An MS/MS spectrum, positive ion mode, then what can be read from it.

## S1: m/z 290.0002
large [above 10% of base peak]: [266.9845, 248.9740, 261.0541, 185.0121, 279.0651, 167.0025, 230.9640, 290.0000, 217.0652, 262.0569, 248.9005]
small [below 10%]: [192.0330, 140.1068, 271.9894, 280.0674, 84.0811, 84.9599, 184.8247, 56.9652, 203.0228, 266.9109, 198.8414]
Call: By mass alone: 84.0811 C5H10N+. Elutes at 0.8 min.
